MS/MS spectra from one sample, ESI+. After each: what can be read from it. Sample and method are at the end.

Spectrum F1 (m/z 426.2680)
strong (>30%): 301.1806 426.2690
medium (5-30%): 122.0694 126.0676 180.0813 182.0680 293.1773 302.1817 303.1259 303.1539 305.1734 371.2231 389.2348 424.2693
No confident match or formula. Elutes at 3.8 min.

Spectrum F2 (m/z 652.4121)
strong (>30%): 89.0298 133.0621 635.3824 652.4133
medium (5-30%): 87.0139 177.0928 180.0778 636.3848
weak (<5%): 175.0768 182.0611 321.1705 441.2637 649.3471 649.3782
Losses from the precursor: NH3 to 635.3824. Candidate ion formulas, none certain: C36H59N3NaO4S+ (score 0.49, explains 78%). Elutes at 2.9 min.

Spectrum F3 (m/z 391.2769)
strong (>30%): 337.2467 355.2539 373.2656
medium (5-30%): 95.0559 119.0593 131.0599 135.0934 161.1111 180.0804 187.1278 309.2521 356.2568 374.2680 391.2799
Losses from the precursor: H2O to 373.2656, 2 H2O to 355.2539. By mass alone: 131.0599 C8H7N2+. Elutes at 4.0 min.

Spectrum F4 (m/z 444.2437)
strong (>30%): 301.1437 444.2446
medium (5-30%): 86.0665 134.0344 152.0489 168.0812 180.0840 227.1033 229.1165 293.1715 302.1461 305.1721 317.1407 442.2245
No annotation. Elutes at 3.1 min.

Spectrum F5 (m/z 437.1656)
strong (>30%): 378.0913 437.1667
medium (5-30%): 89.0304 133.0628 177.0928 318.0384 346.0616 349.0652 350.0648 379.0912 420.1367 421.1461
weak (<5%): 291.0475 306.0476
Losses from the precursor: NH3 to 420.1367, C3H9N to 378.0913. Elutes at 3.2 min.

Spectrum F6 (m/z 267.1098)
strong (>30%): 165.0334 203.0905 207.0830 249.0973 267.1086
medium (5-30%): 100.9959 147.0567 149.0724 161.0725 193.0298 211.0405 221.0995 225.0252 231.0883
Losses from the precursor: H2O to 249.0973, 2 H2O to 231.0883. Elutes at 3.3 min.

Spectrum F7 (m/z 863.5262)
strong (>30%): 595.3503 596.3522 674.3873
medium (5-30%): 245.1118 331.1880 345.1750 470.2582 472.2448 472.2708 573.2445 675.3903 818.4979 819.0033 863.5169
Losses from the precursor: CH3NO to 818.4979. Elutes at 4.4 min.

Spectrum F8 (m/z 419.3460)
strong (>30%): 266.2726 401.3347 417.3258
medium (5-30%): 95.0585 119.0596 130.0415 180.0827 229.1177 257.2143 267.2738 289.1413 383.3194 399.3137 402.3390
Losses from the precursor: H2O to 401.3347. By mass alone: 119.0596 C7H7N2+. Elutes at 4.8 min.

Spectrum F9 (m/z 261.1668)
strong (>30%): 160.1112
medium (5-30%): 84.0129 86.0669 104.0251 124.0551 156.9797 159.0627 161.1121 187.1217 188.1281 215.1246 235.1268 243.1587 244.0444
Losses from the precursor: C2H6O to 215.1246. Elutes at 2.6 min.

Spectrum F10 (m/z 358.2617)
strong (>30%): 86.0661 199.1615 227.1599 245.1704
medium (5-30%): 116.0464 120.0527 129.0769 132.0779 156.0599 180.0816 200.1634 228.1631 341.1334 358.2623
Unassigned. Elutes at 2.9 min.

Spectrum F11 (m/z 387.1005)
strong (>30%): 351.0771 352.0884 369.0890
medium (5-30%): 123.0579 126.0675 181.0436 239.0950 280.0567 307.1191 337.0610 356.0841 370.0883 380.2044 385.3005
Losses from the precursor: H2O to 369.0890, 2 H2O to 351.0771. Elutes at 3.9 min.

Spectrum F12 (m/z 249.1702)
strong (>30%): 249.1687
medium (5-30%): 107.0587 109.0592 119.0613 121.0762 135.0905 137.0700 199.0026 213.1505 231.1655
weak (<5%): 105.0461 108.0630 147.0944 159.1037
By mass alone: 121.0762 C7H9N2+. Elutes at 4.1 min.

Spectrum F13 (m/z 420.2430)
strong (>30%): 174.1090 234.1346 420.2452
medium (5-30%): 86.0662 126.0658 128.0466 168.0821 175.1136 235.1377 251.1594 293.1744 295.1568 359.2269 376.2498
Losses from the precursor: CO2 to 376.2498. By mass alone: 126.0658 C5H8N3O+. Elutes at 3.3 min.

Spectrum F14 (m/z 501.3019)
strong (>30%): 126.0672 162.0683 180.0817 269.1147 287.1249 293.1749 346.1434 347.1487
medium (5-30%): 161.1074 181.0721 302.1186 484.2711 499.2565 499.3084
Losses from the precursor: NH3 to 484.2711. By mass alone: 161.1074 C10H13N2+. Elutes at 4.3 min.

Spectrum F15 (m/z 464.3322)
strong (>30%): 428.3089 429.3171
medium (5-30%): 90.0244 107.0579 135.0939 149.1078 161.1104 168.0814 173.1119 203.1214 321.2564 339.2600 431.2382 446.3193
Losses from the precursor: H2O to 446.3193, 2 H2O to 428.3089. By mass alone: 149.1078 C9H13N2+. Candidate ion formulas, none certain: C26H46N3O2S+ (score 0.22, explains 65%); C27H47NO3P+ (score 0.10, explains 54%). Elutes at 4.8 min.

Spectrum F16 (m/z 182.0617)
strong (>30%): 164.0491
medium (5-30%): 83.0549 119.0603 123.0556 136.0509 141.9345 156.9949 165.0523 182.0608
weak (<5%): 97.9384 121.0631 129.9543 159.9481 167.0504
Losses from the precursor: H2O to 164.0491. Candidate ion formulas, none certain: C12H8NO+ (score 0.63, explains 18%). If right, neutral C12H7NO, [M+H]+. Elutes at 2.8 min.

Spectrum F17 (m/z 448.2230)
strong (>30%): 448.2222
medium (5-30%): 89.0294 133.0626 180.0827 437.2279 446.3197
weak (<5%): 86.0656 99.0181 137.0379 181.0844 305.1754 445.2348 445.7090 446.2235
By mass alone: 99.0181 C3H3N2O2+. Elutes at 3.1 min.

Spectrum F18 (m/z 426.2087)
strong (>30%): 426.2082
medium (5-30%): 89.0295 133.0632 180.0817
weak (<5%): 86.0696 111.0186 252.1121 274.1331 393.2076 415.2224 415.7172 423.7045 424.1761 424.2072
By mass alone: 111.0186 C4H3N2O2+. Elutes at 3.1 min.

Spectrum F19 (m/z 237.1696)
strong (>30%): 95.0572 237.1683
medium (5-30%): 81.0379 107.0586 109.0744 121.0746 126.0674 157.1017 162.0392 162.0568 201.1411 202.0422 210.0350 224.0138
Unknown. Elutes at 3.2 min.

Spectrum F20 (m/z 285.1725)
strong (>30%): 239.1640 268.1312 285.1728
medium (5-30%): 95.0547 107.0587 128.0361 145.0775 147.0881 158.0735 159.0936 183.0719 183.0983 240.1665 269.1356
Unassigned. Elutes at 3.4 min.

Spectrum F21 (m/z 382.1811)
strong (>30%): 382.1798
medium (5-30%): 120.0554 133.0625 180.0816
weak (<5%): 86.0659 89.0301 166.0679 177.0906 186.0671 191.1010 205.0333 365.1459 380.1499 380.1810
By mass alone: 120.0554 C6H6N3+. Elutes at 2.9 min.

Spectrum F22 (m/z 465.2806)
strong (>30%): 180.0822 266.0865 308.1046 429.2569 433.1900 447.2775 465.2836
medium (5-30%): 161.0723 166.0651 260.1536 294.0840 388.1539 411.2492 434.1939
Losses from the precursor: 2 H2O to 429.2569. Elutes at 3.6 min.

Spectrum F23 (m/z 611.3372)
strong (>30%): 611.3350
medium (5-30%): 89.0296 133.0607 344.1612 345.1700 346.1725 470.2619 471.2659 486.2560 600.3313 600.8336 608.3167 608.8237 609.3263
No confident match or formula. Elutes at 3.2 min.

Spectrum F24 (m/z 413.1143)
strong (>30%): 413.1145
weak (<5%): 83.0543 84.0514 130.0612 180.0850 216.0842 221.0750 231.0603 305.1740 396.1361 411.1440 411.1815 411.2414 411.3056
Not annotated. Elutes at 3.3 min.

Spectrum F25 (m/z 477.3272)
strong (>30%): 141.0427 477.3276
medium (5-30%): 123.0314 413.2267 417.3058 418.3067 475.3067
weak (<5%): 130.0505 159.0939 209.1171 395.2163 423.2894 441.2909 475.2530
By mass alone: 130.0505 C5H8NO3+. Elutes at 5.0 min.

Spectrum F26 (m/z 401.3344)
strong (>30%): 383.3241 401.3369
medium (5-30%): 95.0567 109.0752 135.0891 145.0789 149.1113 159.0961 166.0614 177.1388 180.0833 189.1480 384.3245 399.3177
By mass alone: 109.0752 C6H9N2+. Elutes at 4.8 min.

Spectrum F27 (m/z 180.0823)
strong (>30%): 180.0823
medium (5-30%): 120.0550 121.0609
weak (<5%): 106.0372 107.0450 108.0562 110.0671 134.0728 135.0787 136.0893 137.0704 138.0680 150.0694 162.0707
Losses from the precursor: H2O to 162.0707. Elutes at 4.7 min.

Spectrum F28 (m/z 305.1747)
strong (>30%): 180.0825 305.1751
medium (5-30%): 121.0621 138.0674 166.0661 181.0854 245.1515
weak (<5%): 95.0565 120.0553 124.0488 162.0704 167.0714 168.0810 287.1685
Ion formula probably C18H25O4+. The call may need more than this one scan. Much of the strong signal is not assigned to this ion. Elutes at 3.1 min.

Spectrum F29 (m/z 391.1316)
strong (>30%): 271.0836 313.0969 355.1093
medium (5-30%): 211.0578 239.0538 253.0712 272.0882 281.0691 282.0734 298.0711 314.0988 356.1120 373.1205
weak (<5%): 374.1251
Losses from the precursor: H2O to 373.1205, 2 H2O to 355.1093. Candidate ion formulas, none certain: C17H24N2NaO5S+ (score 0.09, explains 87%). Elutes at 3.3 min.

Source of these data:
Species: Homo sapiens
Acquired on: maXis
Run details: treatment: storage in 95% ethanol; material: feces on swab
Dataset: 20200205 FecalKit LCMS Evaluation
